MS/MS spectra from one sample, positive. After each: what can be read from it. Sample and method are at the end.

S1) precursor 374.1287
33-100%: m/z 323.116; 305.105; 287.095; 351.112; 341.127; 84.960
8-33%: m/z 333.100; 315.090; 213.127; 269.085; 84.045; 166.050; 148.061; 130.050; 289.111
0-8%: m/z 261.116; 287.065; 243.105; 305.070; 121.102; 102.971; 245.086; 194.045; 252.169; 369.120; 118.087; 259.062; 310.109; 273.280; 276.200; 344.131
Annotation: Likely metal adduct ion. Estimated probability 0.55. Observed at 240 s.

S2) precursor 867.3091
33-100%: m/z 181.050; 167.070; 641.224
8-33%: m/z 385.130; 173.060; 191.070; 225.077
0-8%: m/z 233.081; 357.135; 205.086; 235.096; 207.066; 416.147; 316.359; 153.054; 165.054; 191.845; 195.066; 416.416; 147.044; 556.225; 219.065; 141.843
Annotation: Ion C44H51O18+, likely [M+H]+ of C44H50O18; structure open. Estimated probability 0.82. Observed at 234 s.
Chance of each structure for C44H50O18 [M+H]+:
- COc1cc(C(=O)C(CO)Oc2c(OC)cc(C3OCC4C(c5cc(OC)c(OC(CO)C(=O)c6cc(OC)c(O)c(OC)c6)c(OC)c5)OCC34)cc2OC)cc(OC)c1O (in silico) 0.13
- not listed 0.87
Annotated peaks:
- 147.044: C9H7O2+
- 153.054: C8H9O3+
- 165.054: C9H9O3+
- 167.070: C9H11O3+
- 173.060: C11H9O2+
- 181.050: C9H9O4+
- 191.070: C11H11O3+
- 195.066: C10H11O4+
- 205.086: C12H13O3+
- 207.066: C11H11O4+
- 225.077: C11H13O5+
- 233.081: C13H13O4+
- 235.096: C13H15O4+
- 357.135: C20H21O6+
- 385.130: C21H21O7+
- 641.224: C33H37O13+

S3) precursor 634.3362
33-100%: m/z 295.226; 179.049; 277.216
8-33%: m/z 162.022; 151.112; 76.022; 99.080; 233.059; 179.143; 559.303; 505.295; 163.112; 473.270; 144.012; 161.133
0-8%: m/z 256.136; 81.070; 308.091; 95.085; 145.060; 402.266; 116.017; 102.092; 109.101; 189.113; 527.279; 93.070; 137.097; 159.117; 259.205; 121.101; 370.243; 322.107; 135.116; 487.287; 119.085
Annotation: Ion C29H52N3O10S+, likely [M+H]+ of C29H51N3O10S; structure open. Likely class: Carboxylic acids and derivatives. This scan alone may not settle the call. Estimated probability 0.88. Observed at 229 s.
Chance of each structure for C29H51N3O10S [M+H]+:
- CCCCCC(O)C(CC(=O)CCCCCCCCC(=O)OC)SCC(NC(=O)CCC(N)C(=O)O)C(=O)NCC(=O)O (in silico) 0.10
- CCCCCC(=O)CC(SCC(NC(=O)CCC(N)C(=O)O)C(=O)NCC(=O)O)C(O)CCCCCCCCC(=O)OC (in silico) 0.03
- not listed 0.87
Annotated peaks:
- 76.022: C2H6NS+
- 81.070: C6H9+
- 93.070: C7H9+
- 95.085: C7H11+
- 99.080: C6H11O+
- 102.092: C5H12NO+
- 109.101: C8H13+
- 116.017: C4H6NOS+
- 144.012: C5H6NO2S+
- 145.060: C5H9N2O3+
- 151.112: C10H15O+
- 161.133: C12H17+
- 162.022: C5H8NO3S+
- 163.112: C11H15O+
- 179.143: C12H19O+
- 189.113: C9H17O4+
- 256.136: C13H22NO2S+
- 277.216: C18H29O2+
- 295.226: C18H31O3+
- 505.295: C24H45N2O7S+ loss of C5H7NO3
- 527.279: C26H43N2O7S+ loss of C3H9NO3
- 559.303: C27H47N2O8S+ loss of C2H5NO2

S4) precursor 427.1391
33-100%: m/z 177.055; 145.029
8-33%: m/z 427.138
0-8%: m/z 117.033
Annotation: Tentative composition C23H23O8+. Estimated probability 0.84. Observed at 231 s.
Chance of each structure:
- Diferuloyl glycerol, COc1cc(C=CC(=O)OCC(O)COC(=O)C=Cc2ccc(O)c(OC)c2)ccc1O as [M+H-H2O]+ 0.24
- COc1cc(C=CC(=O)C(CC(=O)O)=C(O)C=Cc2ccc(O)c(OC)c2)ccc1O as [M+H]+ 0.05
- 1,2-diferuloyl-glycerol, COc1cc(C=CC(=O)OCC(CO)OC(=O)C=Cc2ccc(O)c(OC)c2)ccc1O as [M+H-H2O]+ 0.04
- not listed 0.67
Annotated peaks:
- 117.033: C8H5O+
- 145.029: C9H5O2+
- 177.055: C10H9O3+
- 427.138: precursor

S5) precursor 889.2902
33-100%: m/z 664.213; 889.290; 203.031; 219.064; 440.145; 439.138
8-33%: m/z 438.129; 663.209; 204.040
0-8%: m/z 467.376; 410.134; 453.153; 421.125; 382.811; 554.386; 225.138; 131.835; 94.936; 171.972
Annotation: Ion C44H50NaO18+, likely [M+Na]+ of C44H50O18; structure open. Estimated probability 0.79. Observed at 234 s.
Chance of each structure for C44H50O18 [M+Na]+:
- COc1cc(C(=O)C(CO)Oc2c(OC)cc(C3OCC4C(c5cc(OC)c(OC(CO)C(=O)c6cc(OC)c(O)c(OC)c6)c(OC)c5)OCC34)cc2OC)cc(OC)c1O (in silico) 0.20
- not listed 0.80
Annotated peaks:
- 203.031: C9H8NaO4+
- 219.064: C10H12NaO4+
- 421.125: C22H22NaO7+
- 889.290: precursor

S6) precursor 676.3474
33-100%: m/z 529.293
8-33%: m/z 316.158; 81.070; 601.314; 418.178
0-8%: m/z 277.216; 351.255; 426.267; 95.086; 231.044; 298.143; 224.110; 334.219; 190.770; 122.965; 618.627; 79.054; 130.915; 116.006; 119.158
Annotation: Precursor loses C2H5NO2 to 601.314. Small ions: 81.070 C6H9+. No formula scored well. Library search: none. Observed at 235 s.

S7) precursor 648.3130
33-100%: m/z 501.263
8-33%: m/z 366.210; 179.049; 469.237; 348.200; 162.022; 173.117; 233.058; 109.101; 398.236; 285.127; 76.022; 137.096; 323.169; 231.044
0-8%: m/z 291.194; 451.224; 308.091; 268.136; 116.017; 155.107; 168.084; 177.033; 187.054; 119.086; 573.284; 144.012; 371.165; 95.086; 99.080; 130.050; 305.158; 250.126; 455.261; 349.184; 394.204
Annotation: Small ions: 155.107 C9H15O2+, 109.101 C8H13+. No formula scored well. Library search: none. Observed at 223 s.

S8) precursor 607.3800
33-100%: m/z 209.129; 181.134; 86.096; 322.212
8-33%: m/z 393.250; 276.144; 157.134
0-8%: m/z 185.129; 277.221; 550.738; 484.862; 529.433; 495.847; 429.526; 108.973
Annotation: Tentative composition C30H51N6O7+. Estimated probability 0.68. Observed at 223 s.
Chance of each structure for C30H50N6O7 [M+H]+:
- fusahexin, CC(C)CC1NC(=O)C(C)NC(=O)C(CC(C)C)NC(=O)C(CC(C)C)NC(=O)C2CCC3OC(C)C(NC1=O)C(=O)N32 0.10
- CCC(C)C1NC(=O)C2CC=CN2C(=O)C(C(C)O)NC(=O)C(CC(C)C)NC(=O)C(C)NC(=O)C(CC(C)C)NC1=O (in silico) 0.07
- not listed 0.83
Annotated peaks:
- 86.096: C5H12N+
- 157.134: C8H17N2O+
- 181.134: C10H17N2O+
- 185.129: C9H17N2O2+
- 209.129: C11H17N2O2+
- 322.212: C17H28N3O3+
- 393.250: C20H33N4O4+

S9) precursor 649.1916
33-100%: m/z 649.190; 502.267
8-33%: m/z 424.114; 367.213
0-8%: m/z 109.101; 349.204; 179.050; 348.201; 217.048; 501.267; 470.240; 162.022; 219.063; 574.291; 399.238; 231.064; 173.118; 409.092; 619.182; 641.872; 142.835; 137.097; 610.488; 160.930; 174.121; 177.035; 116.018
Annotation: Tentative composition C32H34NaO13+. This scan alone may not settle the call. Observed at 221 s.

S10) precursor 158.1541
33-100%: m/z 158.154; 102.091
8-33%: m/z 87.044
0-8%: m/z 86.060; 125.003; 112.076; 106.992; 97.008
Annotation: Ion C9H20NO+, likely [M+H]+ of C9H19NO; structure open. Estimated probability 0.89. Observed at 241 s.
Annotated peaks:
- 86.060: C4H8NO+ loss of C5H12
- 102.091: C5H12NO+ loss of C4H8
- 158.154: precursor

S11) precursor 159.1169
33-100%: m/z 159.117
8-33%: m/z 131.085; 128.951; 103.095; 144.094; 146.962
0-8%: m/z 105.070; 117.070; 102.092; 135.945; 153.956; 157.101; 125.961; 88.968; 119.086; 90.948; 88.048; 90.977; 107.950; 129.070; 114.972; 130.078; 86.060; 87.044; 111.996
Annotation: Tentative composition C12H15+. Observed at 239 s.

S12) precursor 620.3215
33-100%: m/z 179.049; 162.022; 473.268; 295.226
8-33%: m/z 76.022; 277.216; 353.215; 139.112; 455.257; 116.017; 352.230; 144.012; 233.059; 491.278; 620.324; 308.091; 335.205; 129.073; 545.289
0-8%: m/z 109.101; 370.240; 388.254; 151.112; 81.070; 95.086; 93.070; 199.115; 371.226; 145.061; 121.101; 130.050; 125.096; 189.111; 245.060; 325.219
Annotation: Ion C28H50N3O10S+, likely [M+H]+ of C28H49N3O10S; structure open. Estimated probability 0.84. Observed at 224 s.
Chance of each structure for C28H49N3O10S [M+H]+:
- CCCCCC(O)C(CC(=O)CCCCCCCCC(=O)O)SCC(NC(=O)CCC(N)C(=O)O)C(=O)NCC(=O)O (in silico) 0.11
- CCCCCCC(=O)CC(SCC(NC(=O)CCC(N)C(=O)O)C(=O)NCC(=O)O)C(O)CCCCCCCC(=O)O (in silico) 0.03
- not listed 0.86
Annotated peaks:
- 76.022: C2H6NS+
- 81.070: C6H9+
- 109.101: C8H13+
- 116.017: C4H6NOS+
- 129.073: C7H13S+
- 139.112: C9H15O+
- 144.012: C5H6NO2S+
- 151.112: C10H15O+
- 162.022: C5H8NO3S+
- 277.216: C18H29O2+
- 295.226: C18H31O3+
- 352.230: C20H34NO2S+
- 370.240: C20H36NO3S+
- 473.268: C23H41N2O6S+ loss of C5H9NO4
- 491.278: C23H43N2O7S+ loss of C5H7NO3
- 545.289: C26H45N2O8S+ loss of C2H5NO2
- 620.324: precursor

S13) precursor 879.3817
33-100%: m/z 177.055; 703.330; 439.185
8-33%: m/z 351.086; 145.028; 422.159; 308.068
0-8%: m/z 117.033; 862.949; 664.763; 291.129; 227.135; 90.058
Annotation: Ion C48H55N4O12+, likely [M+H]+ of C48H54N4O12; structure open. This scan alone may not settle the call. Estimated probability 0.90. Observed at 231 s.
Chance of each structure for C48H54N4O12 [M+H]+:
- COc1cc(C=CC(=O)NCCCCNC(=O)C=Cc2cc(OC)c3c(c2)C(C(=O)NCCCCNC(=O)C=Cc2ccc(O)c(OC)c2)C(c2ccc(O)c(OC)c2)O3)ccc1O (in silico) 0.11
- not listed 0.89
Annotated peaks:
- 117.033: C8H5O+
- 145.028: C9H5O2+
- 177.055: C10H9O3+
- 227.135: C6H19N4O5+
- 291.129: C10H19N4O6+
- 308.068: C16H10N3O4+
- 422.159: C24H24NO6+
- 439.185: C24H27N2O6+

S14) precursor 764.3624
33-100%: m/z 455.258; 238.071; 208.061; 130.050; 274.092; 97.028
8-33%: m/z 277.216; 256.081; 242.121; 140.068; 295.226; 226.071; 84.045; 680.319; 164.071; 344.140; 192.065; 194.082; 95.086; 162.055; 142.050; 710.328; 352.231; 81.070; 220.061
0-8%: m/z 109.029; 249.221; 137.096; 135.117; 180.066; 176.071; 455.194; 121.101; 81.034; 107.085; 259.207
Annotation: Small ions: 142.050 C6H8NO3+, 135.117 C10H15+, 130.050 C5H8NO3+, 95.086 C7H11+, 84.045 C4H6NO+, 81.070 C6H9+. No formula scored well. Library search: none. Observed at 239 s.

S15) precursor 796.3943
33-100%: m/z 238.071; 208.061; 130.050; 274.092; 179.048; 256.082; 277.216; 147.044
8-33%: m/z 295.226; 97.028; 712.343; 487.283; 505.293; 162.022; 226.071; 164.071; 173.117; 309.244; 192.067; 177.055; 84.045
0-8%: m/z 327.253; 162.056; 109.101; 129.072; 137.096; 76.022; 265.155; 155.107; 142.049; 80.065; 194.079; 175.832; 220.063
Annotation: Small ions: 155.107 C9H15O2+, 142.049 C6H8NO3+, 130.050 C5H8NO3+, 109.101 C8H13+, 84.045 C4H6NO+. No formula scored well. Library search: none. Observed at 235 s.

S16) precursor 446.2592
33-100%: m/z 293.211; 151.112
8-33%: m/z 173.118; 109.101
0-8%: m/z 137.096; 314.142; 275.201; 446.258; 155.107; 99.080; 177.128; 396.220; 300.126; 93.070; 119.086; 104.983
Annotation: Small ions: 173.118 C9H17O3+, 155.107 C9H15O2+, 137.096 C9H13O+, 109.101 C8H13+. Candidate ion formulas, none certain: C22H40NO6S+, score 0.13. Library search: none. Observed at 220 s.

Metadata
Organism: Zea mays, Bacillus subtilis
Mass spectrometer: Q-Exactive
Preparation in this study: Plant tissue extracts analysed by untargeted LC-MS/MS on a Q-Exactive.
Time: time point T4
Material: seed
Project: Corn Time Laps II
